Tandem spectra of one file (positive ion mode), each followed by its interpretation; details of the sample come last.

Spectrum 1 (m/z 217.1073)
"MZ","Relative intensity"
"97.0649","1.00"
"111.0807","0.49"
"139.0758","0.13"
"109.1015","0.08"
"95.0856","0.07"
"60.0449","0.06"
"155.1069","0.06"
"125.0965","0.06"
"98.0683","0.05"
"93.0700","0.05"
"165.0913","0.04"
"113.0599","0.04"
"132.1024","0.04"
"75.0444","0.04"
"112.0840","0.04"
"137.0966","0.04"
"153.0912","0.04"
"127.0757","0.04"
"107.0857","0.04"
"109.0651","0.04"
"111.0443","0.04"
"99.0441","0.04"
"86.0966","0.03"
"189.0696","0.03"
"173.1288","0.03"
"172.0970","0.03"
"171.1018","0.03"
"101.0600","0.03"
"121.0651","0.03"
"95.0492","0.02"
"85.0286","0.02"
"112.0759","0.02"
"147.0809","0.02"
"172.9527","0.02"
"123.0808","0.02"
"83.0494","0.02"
Ion C10H17O5+, likely [M+H]+ of C10H16O5; structure open. Confidence 0.87. RT 34 s.

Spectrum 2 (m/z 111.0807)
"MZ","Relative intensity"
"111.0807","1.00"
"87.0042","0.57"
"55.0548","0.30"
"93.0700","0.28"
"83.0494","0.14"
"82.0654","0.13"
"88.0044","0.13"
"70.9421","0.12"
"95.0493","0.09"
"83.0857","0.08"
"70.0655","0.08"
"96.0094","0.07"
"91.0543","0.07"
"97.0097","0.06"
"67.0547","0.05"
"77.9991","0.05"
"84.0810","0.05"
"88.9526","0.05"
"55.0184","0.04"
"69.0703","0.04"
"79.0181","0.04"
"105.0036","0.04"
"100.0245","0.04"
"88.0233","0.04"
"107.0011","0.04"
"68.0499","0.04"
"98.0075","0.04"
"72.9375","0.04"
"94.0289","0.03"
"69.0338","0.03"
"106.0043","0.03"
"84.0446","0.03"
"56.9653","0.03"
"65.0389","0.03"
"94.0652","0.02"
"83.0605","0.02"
Losses from the precursor: H2O to 93.0700, CO to 83.0857, C2H4 to 83.0494. Small ions: 93.0700 C7H9+, 83.0494 C5H7O+, 55.0548 C4H7+. Formula: undetermined. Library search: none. RT 39 s.

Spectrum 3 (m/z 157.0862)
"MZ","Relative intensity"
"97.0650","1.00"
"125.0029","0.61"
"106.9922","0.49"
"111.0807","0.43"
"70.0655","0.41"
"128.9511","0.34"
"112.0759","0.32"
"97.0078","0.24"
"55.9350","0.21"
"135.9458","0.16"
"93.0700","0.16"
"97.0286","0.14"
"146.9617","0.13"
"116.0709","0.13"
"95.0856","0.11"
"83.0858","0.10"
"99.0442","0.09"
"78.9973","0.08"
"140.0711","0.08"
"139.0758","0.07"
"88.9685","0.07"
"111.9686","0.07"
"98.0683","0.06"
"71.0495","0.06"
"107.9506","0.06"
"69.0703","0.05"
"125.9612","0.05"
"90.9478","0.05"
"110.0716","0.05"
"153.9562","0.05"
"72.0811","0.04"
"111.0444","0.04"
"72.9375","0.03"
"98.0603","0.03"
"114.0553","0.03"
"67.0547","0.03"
Losses from the precursor: CH2O2 to 111.0807, C2H4O2 to 97.0650, CH2O2 + H2O to 93.0700. Small ions: 112.0759 C6H10NO+, 111.0807 C7H11O+, 97.0650 C6H9O+. Formula: undetermined. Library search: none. RT 36 s.

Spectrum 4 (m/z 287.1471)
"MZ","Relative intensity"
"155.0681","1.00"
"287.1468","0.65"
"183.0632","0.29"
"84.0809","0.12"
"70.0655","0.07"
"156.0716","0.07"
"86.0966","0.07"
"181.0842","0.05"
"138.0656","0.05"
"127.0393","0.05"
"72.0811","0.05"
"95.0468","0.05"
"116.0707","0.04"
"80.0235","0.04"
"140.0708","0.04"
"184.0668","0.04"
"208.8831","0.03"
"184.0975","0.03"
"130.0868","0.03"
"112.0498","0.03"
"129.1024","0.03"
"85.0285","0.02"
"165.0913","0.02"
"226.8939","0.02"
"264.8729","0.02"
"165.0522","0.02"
Small ions: 86.0966 C5H12N+, 84.0809 C5H10N+, 70.0655 C4H8N+. Formula: undetermined. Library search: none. RT 35 s.

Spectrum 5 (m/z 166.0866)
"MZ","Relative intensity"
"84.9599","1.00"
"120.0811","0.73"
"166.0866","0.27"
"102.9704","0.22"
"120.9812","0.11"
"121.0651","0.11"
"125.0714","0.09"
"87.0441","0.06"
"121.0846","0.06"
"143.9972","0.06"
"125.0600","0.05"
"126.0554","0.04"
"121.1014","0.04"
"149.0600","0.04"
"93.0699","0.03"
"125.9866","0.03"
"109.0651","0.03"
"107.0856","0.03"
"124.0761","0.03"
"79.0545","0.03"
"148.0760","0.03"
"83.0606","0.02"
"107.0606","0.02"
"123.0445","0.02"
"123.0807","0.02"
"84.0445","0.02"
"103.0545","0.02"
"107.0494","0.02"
Losses from the precursor: CH3NO to 121.0651, CH2O2 to 120.0811. Ion formula C9H12NO2+; adduct and structure open. Some main peaks are unassigned, so the spectrum may be mixed. RT 40 s.

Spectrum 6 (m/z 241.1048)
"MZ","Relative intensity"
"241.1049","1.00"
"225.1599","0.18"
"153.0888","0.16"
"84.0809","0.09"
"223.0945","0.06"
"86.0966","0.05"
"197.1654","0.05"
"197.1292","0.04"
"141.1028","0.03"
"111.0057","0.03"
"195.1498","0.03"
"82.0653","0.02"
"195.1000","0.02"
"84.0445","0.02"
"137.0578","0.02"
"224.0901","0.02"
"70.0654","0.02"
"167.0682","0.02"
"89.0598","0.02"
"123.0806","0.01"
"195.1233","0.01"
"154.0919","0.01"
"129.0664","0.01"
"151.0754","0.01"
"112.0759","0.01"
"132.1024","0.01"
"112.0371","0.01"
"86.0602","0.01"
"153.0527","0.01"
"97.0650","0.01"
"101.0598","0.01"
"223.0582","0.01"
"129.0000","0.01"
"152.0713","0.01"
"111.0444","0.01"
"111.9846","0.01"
Losses from the precursor: H2O to 223.0945, CH2O2 to 195.1000. Small ions: 86.0966 C5H12N+, 84.0809 C5H10N+, 82.0653 C5H8N+. Possible markers: 86.0966 (leucine or isoleucine immonium), 84.0809 (lysine or pipecolate immonium). Formula: undetermined. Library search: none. RT 34 s.

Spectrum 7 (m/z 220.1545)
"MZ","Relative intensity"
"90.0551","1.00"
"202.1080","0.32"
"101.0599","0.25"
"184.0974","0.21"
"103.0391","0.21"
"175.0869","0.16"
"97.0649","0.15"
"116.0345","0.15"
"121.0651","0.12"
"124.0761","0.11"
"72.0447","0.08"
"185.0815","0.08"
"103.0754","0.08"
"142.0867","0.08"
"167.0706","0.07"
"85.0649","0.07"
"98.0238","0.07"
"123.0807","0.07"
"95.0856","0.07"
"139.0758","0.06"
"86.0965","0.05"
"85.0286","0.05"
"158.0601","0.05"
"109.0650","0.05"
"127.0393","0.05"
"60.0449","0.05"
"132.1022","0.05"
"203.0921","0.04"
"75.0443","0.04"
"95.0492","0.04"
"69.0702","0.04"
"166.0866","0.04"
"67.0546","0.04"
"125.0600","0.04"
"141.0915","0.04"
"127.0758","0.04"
Best ion formula, uncertain: C10H22NO4+. Confidence 0.88. RT 34 s.

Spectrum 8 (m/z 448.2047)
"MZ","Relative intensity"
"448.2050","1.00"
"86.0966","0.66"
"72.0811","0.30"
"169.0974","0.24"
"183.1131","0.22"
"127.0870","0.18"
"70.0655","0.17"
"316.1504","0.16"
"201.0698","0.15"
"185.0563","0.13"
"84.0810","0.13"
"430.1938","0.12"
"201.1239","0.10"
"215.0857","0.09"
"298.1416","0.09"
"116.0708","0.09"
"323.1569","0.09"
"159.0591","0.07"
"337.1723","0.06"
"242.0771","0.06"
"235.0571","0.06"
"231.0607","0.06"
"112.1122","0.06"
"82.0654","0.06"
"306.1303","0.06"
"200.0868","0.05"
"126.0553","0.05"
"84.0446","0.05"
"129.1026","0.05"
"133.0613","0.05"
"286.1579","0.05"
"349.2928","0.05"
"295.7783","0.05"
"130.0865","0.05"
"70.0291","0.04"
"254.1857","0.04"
Losses from the precursor: H2O to 430.1938. Small ions: 169.0974 C8H13N2O2+, 86.0966 C5H12N+, 72.0811 C4H10N+. Possible markers: 86.0966 (leucine or isoleucine immonium). Tentative formulas, best first: C17H30N5O9+ (97% of fragment height). The first would be C17H29N5O9 as [M+H]+. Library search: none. RT 35 s.

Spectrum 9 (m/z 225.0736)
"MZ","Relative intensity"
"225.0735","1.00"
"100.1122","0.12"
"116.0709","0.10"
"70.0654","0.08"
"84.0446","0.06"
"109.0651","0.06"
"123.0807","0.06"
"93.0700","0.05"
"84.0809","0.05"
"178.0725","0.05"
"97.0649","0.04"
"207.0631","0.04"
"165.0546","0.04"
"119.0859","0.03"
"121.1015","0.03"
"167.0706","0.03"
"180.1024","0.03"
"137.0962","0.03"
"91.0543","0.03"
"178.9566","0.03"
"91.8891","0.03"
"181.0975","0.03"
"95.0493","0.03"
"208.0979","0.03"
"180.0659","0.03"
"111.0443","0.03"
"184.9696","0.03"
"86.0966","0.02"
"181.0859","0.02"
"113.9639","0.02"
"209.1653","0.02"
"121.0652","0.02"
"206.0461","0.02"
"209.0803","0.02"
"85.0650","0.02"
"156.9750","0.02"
Losses from the precursor: H2O to 207.0631. Small ions: 116.0709 C5H10NO2+, 84.0446 C4H6NO+, 70.0654 C4H8N+. Possible markers: 84.0446 (glutamate or glutamine fragment), 70.0654 (proline immonium). Tentative formulas, best first: C7H17N2O2S2+ (61% of fragment height). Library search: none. RT 38 s.

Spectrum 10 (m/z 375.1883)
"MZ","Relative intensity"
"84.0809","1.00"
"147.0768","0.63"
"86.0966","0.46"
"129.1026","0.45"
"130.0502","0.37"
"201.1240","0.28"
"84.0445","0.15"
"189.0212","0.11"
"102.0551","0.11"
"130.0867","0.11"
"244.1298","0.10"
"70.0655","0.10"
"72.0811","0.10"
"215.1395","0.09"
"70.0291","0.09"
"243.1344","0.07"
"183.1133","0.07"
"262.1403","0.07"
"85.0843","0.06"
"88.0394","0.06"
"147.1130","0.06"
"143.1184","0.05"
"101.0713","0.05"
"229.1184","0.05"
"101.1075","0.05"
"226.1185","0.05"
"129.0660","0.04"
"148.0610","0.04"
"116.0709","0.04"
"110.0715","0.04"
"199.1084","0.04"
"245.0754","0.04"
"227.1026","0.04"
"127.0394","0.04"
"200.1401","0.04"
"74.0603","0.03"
[M+H]+ of C15H26N4O7; a weak lead is Leu-Asp-Gln, CC(C)CC(N)C(=O)NC(CC(=O)O)C(=O)NC(CCC(N)=O)C(=O)O or something close to it. Confidence 0.50. RT 32 s.

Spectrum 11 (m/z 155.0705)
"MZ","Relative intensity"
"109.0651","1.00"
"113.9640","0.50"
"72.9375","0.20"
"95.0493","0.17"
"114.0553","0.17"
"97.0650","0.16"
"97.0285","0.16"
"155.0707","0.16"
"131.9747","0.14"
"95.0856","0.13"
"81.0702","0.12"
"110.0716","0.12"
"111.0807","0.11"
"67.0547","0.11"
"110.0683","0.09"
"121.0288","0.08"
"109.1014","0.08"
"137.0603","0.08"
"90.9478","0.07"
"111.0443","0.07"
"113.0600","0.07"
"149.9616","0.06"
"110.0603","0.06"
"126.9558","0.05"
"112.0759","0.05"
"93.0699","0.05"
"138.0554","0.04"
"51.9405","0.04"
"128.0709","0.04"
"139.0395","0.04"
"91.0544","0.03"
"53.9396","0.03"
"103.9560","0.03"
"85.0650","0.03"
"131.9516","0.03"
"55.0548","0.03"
Losses from the precursor: CO2 to 111.0807, CH2O2 to 109.0651, C2H4O2 to 95.0493, C2H2O3 to 81.0702. Best ion formula, uncertain: C8H11O3+. Confidence 0.62. RT 41 s.

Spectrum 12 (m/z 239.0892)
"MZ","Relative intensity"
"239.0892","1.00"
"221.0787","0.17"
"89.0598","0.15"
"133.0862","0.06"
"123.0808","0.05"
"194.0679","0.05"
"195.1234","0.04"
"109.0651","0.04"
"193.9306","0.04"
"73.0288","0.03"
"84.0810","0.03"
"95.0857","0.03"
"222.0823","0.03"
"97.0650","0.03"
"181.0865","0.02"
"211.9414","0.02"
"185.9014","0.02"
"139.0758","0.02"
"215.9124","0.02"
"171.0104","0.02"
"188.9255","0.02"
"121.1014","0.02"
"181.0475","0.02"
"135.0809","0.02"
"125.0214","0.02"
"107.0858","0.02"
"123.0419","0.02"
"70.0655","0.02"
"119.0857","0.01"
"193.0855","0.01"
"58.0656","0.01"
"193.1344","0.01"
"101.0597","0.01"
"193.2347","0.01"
Losses from the precursor: H2O to 221.0787, CH3NO to 194.0679. Small ions: 133.0862 C6H13O3+, 109.0651 C7H9O+, 89.0598 C4H9O2+. Possible markers: 133.0862 (polyethylene glycol unit), 89.0598 (polyethylene glycol unit). Formula: undetermined. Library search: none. RT 38 s.

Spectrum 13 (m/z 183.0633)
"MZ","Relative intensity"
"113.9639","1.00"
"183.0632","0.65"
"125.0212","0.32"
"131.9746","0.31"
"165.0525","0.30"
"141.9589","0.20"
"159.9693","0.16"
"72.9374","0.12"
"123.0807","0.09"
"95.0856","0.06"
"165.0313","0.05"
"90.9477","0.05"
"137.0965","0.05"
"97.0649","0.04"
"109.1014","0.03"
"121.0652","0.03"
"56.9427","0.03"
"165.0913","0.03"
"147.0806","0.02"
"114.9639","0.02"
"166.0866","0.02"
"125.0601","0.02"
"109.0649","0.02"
Losses from the precursor: H2O to 165.0525. Ion formula C7H12NaO4+; adduct and structure open. Another ion of the same compound would help confirm this. Some main peaks are unassigned, so the spectrum may be mixed. RT 33 s.

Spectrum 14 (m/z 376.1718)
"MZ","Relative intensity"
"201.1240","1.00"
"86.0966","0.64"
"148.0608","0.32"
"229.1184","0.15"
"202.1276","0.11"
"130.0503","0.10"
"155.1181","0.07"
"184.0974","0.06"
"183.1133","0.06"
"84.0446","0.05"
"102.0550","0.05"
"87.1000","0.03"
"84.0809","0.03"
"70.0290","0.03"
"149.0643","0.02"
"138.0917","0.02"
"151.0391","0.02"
[M+H]+ of C15H25N3O8; a weak lead is Asp-Leu-Glu, CC(C)CC(NC(=O)C(N)CC(=O)O)C(=O)NC(CCC(=O)O)C(=O)O or something close to it. Confidence 0.52. RT 39 s.
Possible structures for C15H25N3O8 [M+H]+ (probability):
- 0.11 Asp-Ile-Glu, CCC(C)C(NC(=O)C(N)CC(=O)O)C(=O)NC(CCC(=O)O)C(=O)O
- 0.09 Asp-Leu-Glu, CC(C)CC(NC(=O)C(N)CC(=O)O)C(=O)NC(CCC(=O)O)C(=O)O
- 0.04 CC(C)CC(NC(=O)CC(N)C(=O)O)C(=O)NC(CCC(=O)O)C(=O)O (in silico)
- 0.76 none of these

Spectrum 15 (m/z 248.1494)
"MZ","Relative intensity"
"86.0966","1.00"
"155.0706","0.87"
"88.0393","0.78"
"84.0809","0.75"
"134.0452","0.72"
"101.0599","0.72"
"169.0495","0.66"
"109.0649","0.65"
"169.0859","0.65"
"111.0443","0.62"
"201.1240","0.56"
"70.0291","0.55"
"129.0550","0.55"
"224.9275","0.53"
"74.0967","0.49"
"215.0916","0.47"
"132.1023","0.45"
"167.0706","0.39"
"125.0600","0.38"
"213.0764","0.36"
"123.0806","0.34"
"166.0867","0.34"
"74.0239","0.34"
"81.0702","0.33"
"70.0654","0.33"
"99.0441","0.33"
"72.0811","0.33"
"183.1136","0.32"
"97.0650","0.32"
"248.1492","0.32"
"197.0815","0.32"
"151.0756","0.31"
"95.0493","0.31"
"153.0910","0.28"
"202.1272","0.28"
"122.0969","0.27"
Losses from the precursor: C6H10O5 to 86.0966. Best ion formula, uncertain: C11H22NO5+. A better scan would help confirm this. Confidence 0.81. RT 33 s.

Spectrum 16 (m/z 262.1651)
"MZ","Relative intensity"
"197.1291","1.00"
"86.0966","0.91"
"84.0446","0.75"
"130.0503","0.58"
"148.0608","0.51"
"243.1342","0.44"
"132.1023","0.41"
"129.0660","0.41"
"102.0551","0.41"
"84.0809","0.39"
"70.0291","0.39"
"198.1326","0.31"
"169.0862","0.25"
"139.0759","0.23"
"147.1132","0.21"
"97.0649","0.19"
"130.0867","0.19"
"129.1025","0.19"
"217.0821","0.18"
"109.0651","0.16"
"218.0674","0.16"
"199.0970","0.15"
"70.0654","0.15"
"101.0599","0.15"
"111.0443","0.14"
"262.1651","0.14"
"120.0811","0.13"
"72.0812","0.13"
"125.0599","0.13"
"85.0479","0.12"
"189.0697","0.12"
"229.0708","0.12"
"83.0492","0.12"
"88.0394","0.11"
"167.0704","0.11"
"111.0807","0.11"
Ion formula C12H24NO5+; adduct and structure open. A better scan would help confirm this. Confidence 0.96. RT 34 s.

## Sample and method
Species: Mus musculus
MS platform: Q Exactive
Treatment: mono-colonized with Bacteroides massiliensis
Material: feces
Title: Mono-Colonized GF Reporter Mice
Accession: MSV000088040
